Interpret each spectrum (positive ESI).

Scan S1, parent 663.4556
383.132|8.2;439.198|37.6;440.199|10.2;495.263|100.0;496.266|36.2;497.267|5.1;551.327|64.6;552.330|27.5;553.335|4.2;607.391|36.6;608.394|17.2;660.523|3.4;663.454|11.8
Composition C42H64O4P+; not identified further. A better scan would help confirm this. Observed at 499 s.

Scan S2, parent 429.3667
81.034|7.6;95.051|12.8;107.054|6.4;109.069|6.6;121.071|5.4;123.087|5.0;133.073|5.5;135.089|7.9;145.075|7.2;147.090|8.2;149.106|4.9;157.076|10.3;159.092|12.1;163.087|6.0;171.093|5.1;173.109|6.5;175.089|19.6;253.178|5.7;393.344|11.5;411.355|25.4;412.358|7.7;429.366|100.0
Precursor loses H2O to 411.355, 2 H2O to 393.344. Fragments with one fitting formula: 159.092 C10H11N2+, 157.076 C10H9N2+, 81.034 C5H5O+. Possible markers: 159.092 (tryptophan immonium). Observed at 417 s.

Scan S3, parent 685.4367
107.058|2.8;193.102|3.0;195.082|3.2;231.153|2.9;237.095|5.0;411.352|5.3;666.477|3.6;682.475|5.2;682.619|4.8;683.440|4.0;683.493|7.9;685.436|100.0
Composition C42H63NaO4P+; not identified further. Another ion of the same compound would help confirm this. Observed at 442 s.

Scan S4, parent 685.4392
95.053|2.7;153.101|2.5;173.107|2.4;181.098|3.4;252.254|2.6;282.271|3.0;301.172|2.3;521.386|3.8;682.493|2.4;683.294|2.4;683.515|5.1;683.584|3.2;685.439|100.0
Best ion formula, uncertain: C42H63NaO4P+. Another ion of the same compound would help confirm this. Observed at 446 s.

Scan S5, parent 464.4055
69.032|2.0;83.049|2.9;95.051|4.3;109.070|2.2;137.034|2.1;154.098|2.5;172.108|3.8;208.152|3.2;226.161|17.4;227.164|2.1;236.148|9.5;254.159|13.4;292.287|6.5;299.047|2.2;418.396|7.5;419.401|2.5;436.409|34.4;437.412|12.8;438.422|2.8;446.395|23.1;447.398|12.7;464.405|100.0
Precursor loses H2O to 446.395, CO to 436.409. Fragments with one fitting formula: 172.108 C7H14N3O2+, 83.049 C5H7O+. Observed at 434 s.

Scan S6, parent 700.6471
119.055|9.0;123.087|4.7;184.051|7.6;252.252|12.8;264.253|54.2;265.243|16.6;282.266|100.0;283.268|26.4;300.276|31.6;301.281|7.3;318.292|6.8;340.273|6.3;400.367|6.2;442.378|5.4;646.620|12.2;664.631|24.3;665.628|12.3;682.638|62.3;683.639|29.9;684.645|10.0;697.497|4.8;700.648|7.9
Best ion formula, uncertain: C42H86NO6+. A better scan would help confirm this. Much of the strong signal is not assigned to this ion. Observed at 434 s.

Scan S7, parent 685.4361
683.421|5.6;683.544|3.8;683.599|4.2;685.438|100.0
Composition C42H63NaO4P+; not identified further. Another ion of the same compound would help confirm this. Observed at 494 s.

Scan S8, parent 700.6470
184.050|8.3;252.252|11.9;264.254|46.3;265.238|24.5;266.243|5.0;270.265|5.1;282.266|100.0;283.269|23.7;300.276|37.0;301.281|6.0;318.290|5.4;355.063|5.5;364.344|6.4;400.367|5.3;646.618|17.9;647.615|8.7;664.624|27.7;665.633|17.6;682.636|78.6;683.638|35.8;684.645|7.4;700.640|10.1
Best ion formula, uncertain: C42H86NO6+. A better scan would help confirm this. Much of the strong signal is not assigned to this ion. Observed at 437 s.

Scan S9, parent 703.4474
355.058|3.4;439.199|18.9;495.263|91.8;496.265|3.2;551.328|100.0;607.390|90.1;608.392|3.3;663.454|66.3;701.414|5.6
Best ion formula, uncertain: C42H65NaO5P+. Estimated probability 0.87. Observed at 508 s.
Peak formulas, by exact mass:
495.263 C28H41NaO4P+
663.454 C42H64O4P+ (loss of HNaO)

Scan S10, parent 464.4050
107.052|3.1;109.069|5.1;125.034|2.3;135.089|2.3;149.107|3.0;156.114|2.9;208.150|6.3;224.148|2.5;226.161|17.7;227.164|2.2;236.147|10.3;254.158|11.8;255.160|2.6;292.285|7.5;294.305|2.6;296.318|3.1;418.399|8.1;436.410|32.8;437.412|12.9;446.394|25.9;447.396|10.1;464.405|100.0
Precursor loses H2O to 446.394, CO to 436.410, CH2O2 to 418.399. Fragments with one fitting formula: 149.107 C9H13N2+. Observed at 429 s.

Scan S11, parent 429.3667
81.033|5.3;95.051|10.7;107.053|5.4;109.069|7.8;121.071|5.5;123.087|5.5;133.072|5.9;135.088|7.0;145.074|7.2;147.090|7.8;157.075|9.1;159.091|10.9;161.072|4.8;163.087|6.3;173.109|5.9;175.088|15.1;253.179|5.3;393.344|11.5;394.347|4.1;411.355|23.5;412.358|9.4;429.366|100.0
Precursor loses H2O to 411.355, 2 H2O to 393.344. Observed at 420 s.

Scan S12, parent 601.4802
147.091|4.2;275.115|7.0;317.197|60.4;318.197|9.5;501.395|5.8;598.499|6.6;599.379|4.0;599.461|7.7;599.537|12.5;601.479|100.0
Tentative formulas, best first: C33H65N2O7+ (65% of fragment height). Assuming C33H65N2O7+: main product ions: 501.395 C32H53O4+, 317.197 C16H29O6+. Observed at 483 s.

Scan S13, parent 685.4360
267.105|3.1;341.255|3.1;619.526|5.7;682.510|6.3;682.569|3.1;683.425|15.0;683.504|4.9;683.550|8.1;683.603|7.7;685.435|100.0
Composition C42H63NaO4P+; not identified further. Another ion of the same compound would help confirm this. Observed at 493 s.

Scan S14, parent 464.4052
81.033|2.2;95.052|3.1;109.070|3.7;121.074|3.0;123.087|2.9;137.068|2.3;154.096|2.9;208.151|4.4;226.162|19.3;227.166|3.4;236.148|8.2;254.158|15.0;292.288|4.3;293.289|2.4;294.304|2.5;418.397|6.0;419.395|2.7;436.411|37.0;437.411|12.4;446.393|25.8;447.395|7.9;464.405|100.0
Precursor loses H2O to 446.393. Fragments with one fitting formula: 81.033 C5H5O+. Observed at 430 s.

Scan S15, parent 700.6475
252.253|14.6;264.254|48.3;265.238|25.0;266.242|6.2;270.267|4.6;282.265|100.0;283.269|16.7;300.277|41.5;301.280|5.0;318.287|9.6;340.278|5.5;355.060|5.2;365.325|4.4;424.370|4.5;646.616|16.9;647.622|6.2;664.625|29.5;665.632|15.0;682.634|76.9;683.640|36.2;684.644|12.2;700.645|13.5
Best ion formula, uncertain: C42H86NO6+. A better scan would help confirm this. Observed at 438 s.

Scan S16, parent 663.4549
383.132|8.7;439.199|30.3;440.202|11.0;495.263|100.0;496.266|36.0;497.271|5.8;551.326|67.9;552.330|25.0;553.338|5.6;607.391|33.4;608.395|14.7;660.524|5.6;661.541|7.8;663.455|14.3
Composition C42H64O4P+; not identified further. A better scan would help confirm this. Observed at 498 s.

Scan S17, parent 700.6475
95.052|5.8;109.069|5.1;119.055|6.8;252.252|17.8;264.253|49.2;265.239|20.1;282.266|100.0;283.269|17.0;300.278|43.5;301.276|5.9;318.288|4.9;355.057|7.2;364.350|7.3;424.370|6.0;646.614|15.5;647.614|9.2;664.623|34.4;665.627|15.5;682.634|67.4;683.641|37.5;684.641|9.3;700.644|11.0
Best ion formula, uncertain: C42H86NO6+. A better scan would help confirm this. Much of the strong signal is not assigned to this ion. Observed at 435 s.

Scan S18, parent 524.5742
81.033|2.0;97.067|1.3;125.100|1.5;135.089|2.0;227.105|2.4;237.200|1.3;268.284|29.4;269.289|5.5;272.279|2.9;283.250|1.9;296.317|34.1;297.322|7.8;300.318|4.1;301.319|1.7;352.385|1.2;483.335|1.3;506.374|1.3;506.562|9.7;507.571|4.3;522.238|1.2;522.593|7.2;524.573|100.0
Precursor loses H2O to 506.562. Fragments with one fitting formula: 81.033 C5H5O+. Observed at 421 s.

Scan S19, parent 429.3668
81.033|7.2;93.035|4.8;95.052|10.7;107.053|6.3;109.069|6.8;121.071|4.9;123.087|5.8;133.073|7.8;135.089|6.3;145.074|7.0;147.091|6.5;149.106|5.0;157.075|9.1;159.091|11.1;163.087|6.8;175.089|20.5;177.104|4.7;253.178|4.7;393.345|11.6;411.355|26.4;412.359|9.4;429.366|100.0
Precursor loses H2O to 411.355, 2 H2O to 393.345. Fragments with one fitting formula: 159.091 C10H11N2+. Possible markers: 159.091 (tryptophan immonium). Observed at 419 s.

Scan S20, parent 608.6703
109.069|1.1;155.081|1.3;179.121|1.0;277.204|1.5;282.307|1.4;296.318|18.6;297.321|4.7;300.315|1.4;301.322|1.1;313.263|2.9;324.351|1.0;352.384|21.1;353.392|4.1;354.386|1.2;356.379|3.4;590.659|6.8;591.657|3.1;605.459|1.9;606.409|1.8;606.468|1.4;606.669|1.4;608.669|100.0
Precursor loses H2O to 590.659. Fragments with one fitting formula: 155.081 C7H11N2O2+. Observed at 429 s.

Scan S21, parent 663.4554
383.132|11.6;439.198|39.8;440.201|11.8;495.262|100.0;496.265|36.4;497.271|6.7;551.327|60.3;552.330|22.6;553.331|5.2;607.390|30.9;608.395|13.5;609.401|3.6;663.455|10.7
Composition C42H64O4P+; not identified further. A better scan would help confirm this. Observed at 502 s.

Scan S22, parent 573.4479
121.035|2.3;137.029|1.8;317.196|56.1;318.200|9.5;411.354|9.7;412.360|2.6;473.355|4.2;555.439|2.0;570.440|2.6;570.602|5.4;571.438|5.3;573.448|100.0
Tentative formulas, best first: C31H61N2O7+ (25% of fragment height). Observed at 455 s.

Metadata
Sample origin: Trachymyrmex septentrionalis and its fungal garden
Acquired on: impact HD
Study design: Extracts of Trachymyrmex septentrionalis fungus gardens were collected on sampling trips in New Jersey (2017) and North Carolina (2019) and profiled by LC-MS/MS. The design is observational, comparing sampling region and garden chamber, with blanks, QC and standards included.
Latitude and longitude as deposited: 34.92 N, 79.35 W
Extract: dichloromethane:methanol 2:1
Material: fungus garden
Chamber: top
Project: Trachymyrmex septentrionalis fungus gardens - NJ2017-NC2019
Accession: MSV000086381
